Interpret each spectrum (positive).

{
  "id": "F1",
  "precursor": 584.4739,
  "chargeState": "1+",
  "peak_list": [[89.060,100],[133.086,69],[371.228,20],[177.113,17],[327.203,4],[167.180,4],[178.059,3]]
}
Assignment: Main product ions: 371.228 C16H35O9+, 177.113 C8H17O4+, 133.086 C6H13O3+, 89.060 C4H9O2+. [M+NH4]+ of C30H62O9; a weak lead is CCCCCCCCCCCCCCOCCOCCOCCOCCOCCOCCOCCOCCO or something close to it. (p = 0.60). Elutes at 683 s.
Ranked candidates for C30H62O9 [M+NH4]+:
- CCCCCCCCCCCCCCOCCOCCOCCOCCOCCOCCOCCOCCO 60%
- something else 40%

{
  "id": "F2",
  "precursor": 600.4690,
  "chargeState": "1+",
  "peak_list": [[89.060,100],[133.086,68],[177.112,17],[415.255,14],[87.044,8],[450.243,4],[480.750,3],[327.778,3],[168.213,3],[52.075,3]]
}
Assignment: Likely Polidocanol, CCCCCCCCCCCCOCCOCCOCCOCCOCCOCCOCCOCCOCCO or a close isomer (C30H62O10, [M+NH4]+). (p = 0.87). Elutes at 683 s.
Ranked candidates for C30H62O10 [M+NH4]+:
- Polidocanol, CCCCCCCCCCCCOCCOCCOCCOCCOCCOCCOCCOCCOCCO 87%
- something else 13%

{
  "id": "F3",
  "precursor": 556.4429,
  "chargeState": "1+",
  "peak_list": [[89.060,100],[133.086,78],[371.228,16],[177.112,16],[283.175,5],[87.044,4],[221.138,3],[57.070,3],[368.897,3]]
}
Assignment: Fragment formulas: 371.228 C16H35O9+, 133.086 C6H13O3+, 89.060 C4H9O2+. Likely Octaethylene glycol monododecyl ether, CCCCCCCCCCCCOCCOCCOCCOCCOCCOCCOCCOCCO or a close isomer (C28H58O9, [M+NH4]+). Likely class: Organooxygen compounds. (p = 0.75). Elutes at 683 s.
Ranked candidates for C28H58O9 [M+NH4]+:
- Octaethylene glycol monododecyl ether, CCCCCCCCCCCCOCCOCCOCCOCCOCCOCCOCCOCCO 75%
- something else 25%

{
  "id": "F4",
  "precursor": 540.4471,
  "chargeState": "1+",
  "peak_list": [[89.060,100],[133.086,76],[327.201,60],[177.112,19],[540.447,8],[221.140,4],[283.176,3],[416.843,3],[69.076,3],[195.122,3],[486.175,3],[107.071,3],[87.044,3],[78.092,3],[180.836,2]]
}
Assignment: [M+NH4]+ of C28H58O8; a weak lead is CCCCCCCCCCCCCCOCCOCCOCCOCCOCCOCCOCCO or something close to it. Likely class: Organooxygen compounds. (p = 0.61). Elutes at 684 s.
Ranked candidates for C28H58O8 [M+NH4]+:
- CCCCCCCCCCCCCCOCCOCCOCCOCCOCCOCCOCCO 61%
- something else 39%

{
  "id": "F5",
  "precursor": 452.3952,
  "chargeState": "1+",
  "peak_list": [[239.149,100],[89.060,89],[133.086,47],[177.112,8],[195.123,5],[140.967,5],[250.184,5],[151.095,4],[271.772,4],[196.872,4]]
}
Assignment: Fragment formulas: 239.149 C10H23O6+, 195.123 C8H19O5+. Likely CCCCCCCCCCCCCCOCCOCCOCCOCCOCCO or a close isomer (C24H50O6, [M+NH4]+). (p = 0.74). Elutes at 684 s.
Ranked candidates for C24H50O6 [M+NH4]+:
- CCCCCCCCCCCCCCOCCOCCOCCOCCOCCO 74%
- something else 26%

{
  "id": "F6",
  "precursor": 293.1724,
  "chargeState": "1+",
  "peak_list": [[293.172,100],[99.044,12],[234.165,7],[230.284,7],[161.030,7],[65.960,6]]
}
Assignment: Ion formula probably C15H26NaO4+. A better scan would help confirm this. Elutes at 684 s.

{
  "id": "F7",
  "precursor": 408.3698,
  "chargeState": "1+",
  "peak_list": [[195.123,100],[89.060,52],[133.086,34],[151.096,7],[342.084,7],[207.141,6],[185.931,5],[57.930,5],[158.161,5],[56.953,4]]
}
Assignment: C22H50NO5+; most likely C22H46O5 as [M+NH4]+. No structure assigned. (p = 0.83). Elutes at 685 s.
Ranked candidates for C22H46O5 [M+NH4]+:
- 2-[2-[2-(2-tetradecoxyethoxy)ethoxy]ethoxy]ethanol, CCCCCCCCCCCCCCOCCOCCOCCOCCO 30%
- CCCCCCCCCCCCC(C)OCCOCCOCCOCCO (in silico) 3%
- something else 67%

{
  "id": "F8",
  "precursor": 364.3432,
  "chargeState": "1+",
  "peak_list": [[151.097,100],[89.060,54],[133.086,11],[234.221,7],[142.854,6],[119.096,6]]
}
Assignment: [M+NH4]+ of C20H42O4; a weak lead is 2-[2-(2-tetradecoxyethoxy)ethoxy]ethanol, CCCCCCCCCCCCCCOCCOCCOCCO or something close to it. (p = 0.58). Elutes at 686 s.
Ranked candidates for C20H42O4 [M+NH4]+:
- 2-[2-(2-tetradecoxyethoxy)ethoxy]ethanol, CCCCCCCCCCCCCCOCCOCCOCCO 58%
- something else 42%

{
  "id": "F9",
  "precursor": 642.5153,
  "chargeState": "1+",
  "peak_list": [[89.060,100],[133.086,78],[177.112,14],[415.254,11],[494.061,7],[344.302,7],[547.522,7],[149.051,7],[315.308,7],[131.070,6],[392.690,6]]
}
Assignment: Fragments: 415.254 C18H39O10+, 177.112 C8H17O4+, 133.086 C6H13O3+, 131.070 C6H11O3+, 89.060 C4H9O2+. C33H72NO10+; most likely C33H68O10 as [M+NH4]+. No structure assigned. (p = 0.85). Elutes at 695 s.
Ranked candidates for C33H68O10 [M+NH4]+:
- CCCCCCCCCCCCCCCOCCOCCOCCOCCOCCOCCOCCOCCOCCO 46%
- CCCCCCCCCCCCCC(C)OCCOCCOCCOCCOCCOCCOCCOCCOCCO (in silico) 3%
- something else 51%

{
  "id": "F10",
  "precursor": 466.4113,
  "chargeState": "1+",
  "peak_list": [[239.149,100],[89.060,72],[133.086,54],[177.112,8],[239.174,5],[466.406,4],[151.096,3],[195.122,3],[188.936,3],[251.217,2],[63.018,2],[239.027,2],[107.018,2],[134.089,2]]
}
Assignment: C25H56NO6+; most likely C25H52O6 as [M+NH4]+. No structure assigned. (p = 0.89). Elutes at 698 s.
Ranked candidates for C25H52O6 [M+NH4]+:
- CCCCCCCCCCCCCCCOCCOCCOCCOCCOCCO 29%
- CCCCCCCCCCCCCC(C)OCCOCCOCCOCCOCCO (in silico) 6%
- something else 65%

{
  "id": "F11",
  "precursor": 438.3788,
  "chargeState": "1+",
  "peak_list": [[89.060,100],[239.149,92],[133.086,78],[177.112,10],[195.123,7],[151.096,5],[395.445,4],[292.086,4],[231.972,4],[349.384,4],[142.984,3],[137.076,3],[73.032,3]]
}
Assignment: Fragments: 239.149 C10H23O6+, 195.123 C8H19O5+, 151.096 C6H15O4+. C23H52NO6+; most likely C23H48O6 as [M+NH4]+. No structure assigned. Likely class: Organooxygen compounds. (p = 0.88). Elutes at 699 s.
Ranked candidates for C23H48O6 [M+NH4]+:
- 2-[2-[2-[2-(2-tridecoxyethoxy)ethoxy]ethoxy]ethoxy]ethanol, CCCCCCCCCCCCCOCCOCCOCCOCCOCCO 20%
- CCCCCCCCCCCC(C)OCCOCCOCCOCCOCCO (in silico) 11%
- something else 69%

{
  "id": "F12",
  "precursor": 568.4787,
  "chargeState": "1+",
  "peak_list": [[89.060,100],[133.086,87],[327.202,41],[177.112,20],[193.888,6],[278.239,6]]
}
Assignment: C30H66NO8+; most likely C30H62O8 as [M+NH4]+. No structure assigned. (p = 0.88). Elutes at 709 s.
Ranked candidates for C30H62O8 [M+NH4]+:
- CCCCCCCCCCCCCCCCOCCOCCOCCOCCOCCOCCOCCO 43%
- CCCCCCCCC(CCCCCC)COCCOCCOCCOCCOCCOCCOCCO 4%
- something else 53%

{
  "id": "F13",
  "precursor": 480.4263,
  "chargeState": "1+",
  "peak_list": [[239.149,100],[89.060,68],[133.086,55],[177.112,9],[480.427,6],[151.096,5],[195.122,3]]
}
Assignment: Peaks explained: 239.149 C10H23O6+, 151.096 C6H15O4+. [M+NH4]+ of C26H54O6; a weak lead is 2-[2-[2-[2-(2-hexadecoxyethoxy)ethoxy]ethoxy]ethoxy]ethanol, CCCCCCCCCCCCCCCCOCCOCCOCCOCCOCCO or something close to it. Likely class: Organooxygen compounds. (p = 0.55). Elutes at 711 s.
Ranked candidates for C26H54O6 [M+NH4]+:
- 2-[2-[2-[2-(2-hexadecoxyethoxy)ethoxy]ethoxy]ethoxy]ethanol, CCCCCCCCCCCCCCCCOCCOCCOCCOCCOCCO 55%
- CCCCCCCCCCCCCCC(C)OCCOCCOCCOCCOCCO (in silico) 4%
- something else 41%

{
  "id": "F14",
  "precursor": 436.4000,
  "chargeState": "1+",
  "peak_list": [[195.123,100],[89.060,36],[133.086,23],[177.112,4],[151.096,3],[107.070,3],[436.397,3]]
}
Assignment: [M+NH4]+ of C24H50O5; a weak lead is 2-[2-[2-(2-hexadecoxyethoxy)ethoxy]ethoxy]ethanol, CCCCCCCCCCCCCCCCOCCOCCOCCOCCO or something close to it. Likely class: Organooxygen compounds. (p = 0.52). Elutes at 712 s.
Ranked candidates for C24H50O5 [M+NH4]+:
- 2-[2-[2-(2-hexadecoxyethoxy)ethoxy]ethoxy]ethanol, CCCCCCCCCCCCCCCCOCCOCCOCCOCCO 52%
- something else 48%

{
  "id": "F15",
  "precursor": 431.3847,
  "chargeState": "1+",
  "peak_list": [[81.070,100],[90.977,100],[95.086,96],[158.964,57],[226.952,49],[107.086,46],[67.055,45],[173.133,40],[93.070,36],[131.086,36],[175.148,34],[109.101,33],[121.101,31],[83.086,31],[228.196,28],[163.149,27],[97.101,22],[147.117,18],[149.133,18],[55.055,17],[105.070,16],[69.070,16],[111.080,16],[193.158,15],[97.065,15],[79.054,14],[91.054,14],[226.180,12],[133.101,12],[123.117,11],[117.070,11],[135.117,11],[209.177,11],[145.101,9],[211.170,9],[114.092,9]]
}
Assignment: Fragments with one fitting formula: 107.086 C8H11+, 95.086 C7H11+, 81.070 C6H9+. Elutes at 721 s.

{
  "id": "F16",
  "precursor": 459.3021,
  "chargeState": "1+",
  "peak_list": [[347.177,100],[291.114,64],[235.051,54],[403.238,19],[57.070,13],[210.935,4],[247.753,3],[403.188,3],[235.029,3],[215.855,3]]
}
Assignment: Fragment formulas: 347.177 C20H28O3P+, 291.114 C16H20O3P+. C28H44O3P+; most likely C28H43O3P as [M+H]+. No structure assigned. (p = 0.89). Elutes at 751 s.
Ranked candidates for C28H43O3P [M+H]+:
- bis(2,4-ditert-butylphenyl) hydrogen phosphite, CC(C)(C)c1ccc(OP(O)Oc2ccc(C(C)(C)C)cc2C(C)(C)C)c(C(C)(C)C)c1 49%
- bis(3,5-ditert-butylphenyl) hydrogen phosphite, CC(C)(C)c1cc(OP(O)Oc2cc(C(C)(C)C)cc(C(C)(C)C)c2)cc(C(C)(C)C)c1 3%
- bis(3,4-ditert-butylphenyl) hydrogen phosphite, CC(C)(C)c1ccc(OP(O)Oc2ccc(C(C)(C)C)c(C(C)(C)C)c2)cc1C(C)(C)C 3%
- something else 45%

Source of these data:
Organism: Bacteroides thetaiotaomicron
Instrument: Q Exactive
Preparation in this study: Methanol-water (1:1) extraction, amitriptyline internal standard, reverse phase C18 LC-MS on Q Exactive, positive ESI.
Strain: VPI-5482
Treatment: phloretin
Time: 12 h
Setting: anaerobic
Dose: 20 uL
Material: culture supernatant
Extract: methanol-water (1:1)
Method: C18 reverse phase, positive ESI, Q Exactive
Medium: diluted BHI
Title: Bacteroides thetaiotaomicron
